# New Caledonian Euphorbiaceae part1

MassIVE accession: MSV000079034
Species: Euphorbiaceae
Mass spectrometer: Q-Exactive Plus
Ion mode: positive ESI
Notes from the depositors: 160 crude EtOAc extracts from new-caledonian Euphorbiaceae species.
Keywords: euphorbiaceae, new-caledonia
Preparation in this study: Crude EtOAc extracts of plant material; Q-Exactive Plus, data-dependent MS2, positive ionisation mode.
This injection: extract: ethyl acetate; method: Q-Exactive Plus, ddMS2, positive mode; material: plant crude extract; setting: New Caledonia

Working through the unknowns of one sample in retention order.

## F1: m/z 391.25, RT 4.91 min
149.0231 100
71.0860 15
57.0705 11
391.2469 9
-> Low-mass fragments fit 149.0231 C8H5O3+, 71.0860 C5H11+, 57.0705 C4H9+. Often a marker: 149.0231 (phthalate); isomers are possible. Formula: undetermined. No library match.

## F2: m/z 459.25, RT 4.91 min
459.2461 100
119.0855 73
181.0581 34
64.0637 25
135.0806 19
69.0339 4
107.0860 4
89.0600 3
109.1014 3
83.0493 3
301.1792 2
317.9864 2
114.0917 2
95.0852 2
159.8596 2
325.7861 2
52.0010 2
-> Low-mass fragments fit 135.0806 C9H11O+, 119.0855 C9H11+, 69.0339 C4H5O+. Formula: undetermined. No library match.

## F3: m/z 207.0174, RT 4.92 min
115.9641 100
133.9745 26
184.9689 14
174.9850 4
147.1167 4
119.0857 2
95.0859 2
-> Reads as inorganic or metal-containing ion. This scan alone may not settle the call.

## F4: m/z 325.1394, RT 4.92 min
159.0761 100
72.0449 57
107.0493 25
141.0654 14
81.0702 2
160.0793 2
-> Low-mass fragments fit 159.0761 C6H11N2O3+, 107.0493 C7H7O+, 72.0449 C3H6NO+. Formula: undetermined. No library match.

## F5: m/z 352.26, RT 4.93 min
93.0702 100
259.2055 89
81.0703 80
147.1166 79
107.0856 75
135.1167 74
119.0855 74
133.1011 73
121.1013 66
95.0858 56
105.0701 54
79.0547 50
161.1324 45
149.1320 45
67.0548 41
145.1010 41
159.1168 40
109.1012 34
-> Low-mass fragments fit 161.1324 C12H17+, 159.1168 C12H15+, 147.1166 C11H15+, 145.1010 C11H13+, 119.0855 C9H11+, 109.1012 C8H13+, 107.0856 C8H11+, 105.0701 C8H9+, 95.0858 C7H11+, 93.0702 C7H9+, 81.0703 C6H9+, 79.0547 C6H7+, 67.0548 C5H7+. Formula: undetermined. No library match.

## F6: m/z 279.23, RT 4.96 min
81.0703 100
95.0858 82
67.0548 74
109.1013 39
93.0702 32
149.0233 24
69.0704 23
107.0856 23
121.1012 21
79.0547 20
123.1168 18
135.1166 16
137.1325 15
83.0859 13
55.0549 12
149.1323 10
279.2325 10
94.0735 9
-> Low-mass fragments fit 149.1323 C11H17+, 137.1325 C10H17+, 123.1168 C9H15+, 107.0856 C8H11+, 83.0859 C6H11+, 79.0547 C6H7+, 69.0704 C5H9+, 67.0548 C5H7+. Formula: undetermined. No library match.

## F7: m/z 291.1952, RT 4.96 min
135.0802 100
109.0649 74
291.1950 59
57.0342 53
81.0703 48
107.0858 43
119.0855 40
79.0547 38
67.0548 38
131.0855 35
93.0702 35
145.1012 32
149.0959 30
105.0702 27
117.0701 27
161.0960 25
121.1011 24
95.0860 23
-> Low-mass fragments fit 149.0959 C10H13O+, 145.1012 C11H13+, 135.0802 C9H11O+, 131.0855 C10H11+, 119.0855 C9H11+, 117.0701 C9H9+, 109.0649 C7H9O+, 107.0858 C8H11+, 105.0702 C8H9+, 95.0860 C7H11+, 93.0702 C7H9+, 81.0703 C6H9+, 79.0547 C6H7+, 67.0548 C5H7+. Formula: undetermined. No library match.

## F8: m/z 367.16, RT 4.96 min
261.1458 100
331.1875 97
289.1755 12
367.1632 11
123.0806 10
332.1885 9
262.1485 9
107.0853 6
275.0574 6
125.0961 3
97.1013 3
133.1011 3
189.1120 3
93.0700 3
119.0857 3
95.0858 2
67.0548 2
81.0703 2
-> Low-mass fragments fit 123.0806 C8H11O+, 107.0853 C8H11+. Formula: undetermined. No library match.

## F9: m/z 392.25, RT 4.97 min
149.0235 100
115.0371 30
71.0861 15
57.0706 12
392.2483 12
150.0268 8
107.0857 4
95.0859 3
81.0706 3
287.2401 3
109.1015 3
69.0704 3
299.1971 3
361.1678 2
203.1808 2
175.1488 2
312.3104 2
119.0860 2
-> Tentative composition C23H35O5+. What was isolated is the M+1 isotope of that ion.

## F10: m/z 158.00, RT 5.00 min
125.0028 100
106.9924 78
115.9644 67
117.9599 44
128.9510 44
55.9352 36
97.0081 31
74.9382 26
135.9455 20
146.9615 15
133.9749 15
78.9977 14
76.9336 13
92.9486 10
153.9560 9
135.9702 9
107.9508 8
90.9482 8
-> Reads as inorganic or metal-containing ion. This scan alone may not settle the call.

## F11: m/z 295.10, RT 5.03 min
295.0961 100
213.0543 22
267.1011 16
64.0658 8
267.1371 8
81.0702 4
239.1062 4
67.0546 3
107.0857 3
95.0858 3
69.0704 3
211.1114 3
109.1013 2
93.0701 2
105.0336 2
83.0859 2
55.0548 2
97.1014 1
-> Low-mass fragments fit 109.1013 C8H13+, 107.0857 C8H11+, 97.1014 C7H13+, 95.0858 C7H11+, 93.0701 C7H9+, 83.0859 C6H11+, 81.0702 C6H9+, 69.0704 C5H9+, 67.0546 C5H7+, 55.0548 C4H7+. Formula: undetermined. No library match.

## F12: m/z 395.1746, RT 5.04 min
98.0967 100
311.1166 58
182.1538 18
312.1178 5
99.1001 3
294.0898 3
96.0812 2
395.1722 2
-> Low-mass fragments fit 98.0967 C6H12N+. Formula: undetermined. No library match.

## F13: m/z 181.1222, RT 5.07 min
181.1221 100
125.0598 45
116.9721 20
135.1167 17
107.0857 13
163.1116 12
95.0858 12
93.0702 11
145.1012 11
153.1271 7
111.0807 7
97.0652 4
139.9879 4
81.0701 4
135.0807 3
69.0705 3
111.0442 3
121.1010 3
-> Low-mass fragments fit 163.1116 C11H15O+, 135.0807 C9H11O+, 125.0598 C7H9O2+, 111.0807 C7H11O+, 111.0442 C6H7O2+, 107.0857 C8H11+, 97.0652 C6H9O+, 95.0858 C7H11+, 93.0702 C7H9+, 81.0701 C6H9+, 69.0705 C5H9+. Formula: undetermined. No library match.

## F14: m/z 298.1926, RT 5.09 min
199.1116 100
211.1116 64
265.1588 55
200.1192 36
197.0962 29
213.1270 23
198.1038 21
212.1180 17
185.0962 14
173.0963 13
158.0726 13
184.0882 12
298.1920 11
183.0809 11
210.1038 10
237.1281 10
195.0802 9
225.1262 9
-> Reads as calcium adduct ion (CaC14H30N2O2+).

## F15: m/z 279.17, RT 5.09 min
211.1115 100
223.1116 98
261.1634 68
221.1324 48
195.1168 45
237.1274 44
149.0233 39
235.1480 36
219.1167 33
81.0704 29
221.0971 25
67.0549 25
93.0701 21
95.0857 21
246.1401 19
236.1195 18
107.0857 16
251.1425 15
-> Low-mass fragments fit 107.0857 C8H11+, 95.0857 C7H11+, 93.0701 C7H9+, 81.0704 C6H9+, 67.0549 C5H7+. Formula: undetermined. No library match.

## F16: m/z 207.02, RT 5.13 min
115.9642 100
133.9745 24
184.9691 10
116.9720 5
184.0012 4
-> Reads as inorganic or metal-containing ion. This scan alone may not settle the call.

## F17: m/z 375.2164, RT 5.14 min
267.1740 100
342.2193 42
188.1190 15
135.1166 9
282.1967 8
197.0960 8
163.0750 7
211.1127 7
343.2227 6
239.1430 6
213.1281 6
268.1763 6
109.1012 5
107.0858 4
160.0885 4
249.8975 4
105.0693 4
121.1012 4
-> Low-mass fragments fit 109.1012 C8H13+. Formula: undetermined. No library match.

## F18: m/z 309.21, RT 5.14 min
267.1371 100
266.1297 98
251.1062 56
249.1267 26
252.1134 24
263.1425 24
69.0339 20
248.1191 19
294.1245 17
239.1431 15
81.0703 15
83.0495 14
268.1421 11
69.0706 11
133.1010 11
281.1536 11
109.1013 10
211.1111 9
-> Low-mass fragments fit 109.1013 C8H13+, 83.0495 C5H7O+, 81.0703 C6H9+, 69.0339 C4H5O+. Formula: undetermined. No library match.

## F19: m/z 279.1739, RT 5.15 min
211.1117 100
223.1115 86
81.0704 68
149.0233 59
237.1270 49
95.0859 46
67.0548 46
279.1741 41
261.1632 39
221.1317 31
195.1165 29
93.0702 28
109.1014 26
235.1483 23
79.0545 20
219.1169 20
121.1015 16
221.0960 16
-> Low-mass fragments fit 109.1014 C8H13+, 95.0859 C7H11+, 93.0702 C7H9+, 81.0704 C6H9+, 79.0545 C6H7+, 67.0548 C5H7+. Formula: undetermined. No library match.

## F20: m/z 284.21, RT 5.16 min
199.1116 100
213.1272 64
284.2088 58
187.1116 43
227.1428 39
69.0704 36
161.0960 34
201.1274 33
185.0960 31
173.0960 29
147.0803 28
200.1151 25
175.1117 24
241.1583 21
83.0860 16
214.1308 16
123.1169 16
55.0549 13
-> Low-mass fragments fit 123.1169 C9H15+, 83.0860 C6H11+, 69.0704 C5H9+. Formula: undetermined. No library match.

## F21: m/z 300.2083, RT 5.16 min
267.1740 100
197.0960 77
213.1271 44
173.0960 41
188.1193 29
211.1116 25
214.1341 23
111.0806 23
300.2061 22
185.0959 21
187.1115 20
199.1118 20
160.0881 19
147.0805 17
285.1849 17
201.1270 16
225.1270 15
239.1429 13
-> Reads as calcium adduct ion (CaC14H32N2O2+).

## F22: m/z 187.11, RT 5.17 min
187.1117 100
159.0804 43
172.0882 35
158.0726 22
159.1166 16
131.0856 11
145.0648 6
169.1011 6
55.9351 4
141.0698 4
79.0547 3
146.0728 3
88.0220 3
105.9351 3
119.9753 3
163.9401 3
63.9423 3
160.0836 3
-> Low-mass fragments fit 169.1011 C13H13+, 159.1166 C12H15+, 141.0698 C11H9+, 131.0856 C10H11+, 79.0547 C6H7+. Formula: undetermined. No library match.

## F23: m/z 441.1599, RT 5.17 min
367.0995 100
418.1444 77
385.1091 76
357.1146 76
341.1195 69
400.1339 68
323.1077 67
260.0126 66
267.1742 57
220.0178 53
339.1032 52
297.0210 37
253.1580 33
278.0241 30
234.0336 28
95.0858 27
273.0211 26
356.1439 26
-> Low-mass fragments fit 95.0858 C7H11+. Formula: undetermined. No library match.

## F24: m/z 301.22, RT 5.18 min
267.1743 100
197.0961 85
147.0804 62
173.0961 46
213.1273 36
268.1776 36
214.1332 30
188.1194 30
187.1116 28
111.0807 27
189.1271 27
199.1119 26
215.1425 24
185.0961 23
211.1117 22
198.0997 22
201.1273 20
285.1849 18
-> Low-mass fragments fit 111.0807 C7H11O+. Formula: undetermined. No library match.

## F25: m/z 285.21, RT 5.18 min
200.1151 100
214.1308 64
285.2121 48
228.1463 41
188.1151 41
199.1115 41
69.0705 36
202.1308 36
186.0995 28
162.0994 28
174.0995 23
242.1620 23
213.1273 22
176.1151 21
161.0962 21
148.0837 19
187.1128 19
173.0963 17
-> Low-mass fragments fit 69.0705 C5H9+. Formula: undetermined. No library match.
